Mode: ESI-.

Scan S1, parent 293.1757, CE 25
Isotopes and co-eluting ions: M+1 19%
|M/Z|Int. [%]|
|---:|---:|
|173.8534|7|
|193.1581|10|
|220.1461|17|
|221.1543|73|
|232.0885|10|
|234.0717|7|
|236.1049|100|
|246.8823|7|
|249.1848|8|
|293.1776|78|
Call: Candidate ion formulas, none certain: C17H25O4- (score 0.88, explains 57%). Under C17H25O4-: assigned ions: 249.1848 C16H25O2-, 221.1543 C14H21O2-. RT = 1328 s

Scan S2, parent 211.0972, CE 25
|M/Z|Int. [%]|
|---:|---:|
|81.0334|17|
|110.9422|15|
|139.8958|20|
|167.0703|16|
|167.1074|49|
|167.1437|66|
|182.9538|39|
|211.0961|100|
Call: Neutral losses: CO2 to 167.1074. The spectrum may be mixed. RT = 1361 s

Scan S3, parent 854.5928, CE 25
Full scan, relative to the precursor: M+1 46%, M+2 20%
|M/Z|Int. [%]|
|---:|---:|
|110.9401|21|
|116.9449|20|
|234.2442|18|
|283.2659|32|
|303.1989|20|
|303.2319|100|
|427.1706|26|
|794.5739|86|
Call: Ion formula C47H85NO10P-; adduct and structure open. A better scan would help confirm this. RT = 1317 s

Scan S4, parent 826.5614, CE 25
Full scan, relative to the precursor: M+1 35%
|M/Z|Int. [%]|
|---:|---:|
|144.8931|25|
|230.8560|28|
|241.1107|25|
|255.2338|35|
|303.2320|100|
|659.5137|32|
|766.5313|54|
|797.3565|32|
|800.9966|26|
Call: Probably PC 36:4, C44H80NO8P, as [M+HCOO]-. RT = 1344 s

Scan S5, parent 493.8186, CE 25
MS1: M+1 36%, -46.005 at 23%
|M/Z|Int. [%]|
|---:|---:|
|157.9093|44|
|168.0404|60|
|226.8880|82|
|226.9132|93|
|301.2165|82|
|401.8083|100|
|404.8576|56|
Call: Likely inorganic or metal-containing ion. Estimated probability 0.65. RT = 1295 s

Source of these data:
Instrument: Thermo Q Exactive Plus Orbitrap
Preparation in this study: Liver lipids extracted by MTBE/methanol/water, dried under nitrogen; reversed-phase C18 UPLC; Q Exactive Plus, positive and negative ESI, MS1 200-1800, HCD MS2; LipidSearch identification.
Method: negative mode, reversed phase C18
Run type: pooled QC
Sample: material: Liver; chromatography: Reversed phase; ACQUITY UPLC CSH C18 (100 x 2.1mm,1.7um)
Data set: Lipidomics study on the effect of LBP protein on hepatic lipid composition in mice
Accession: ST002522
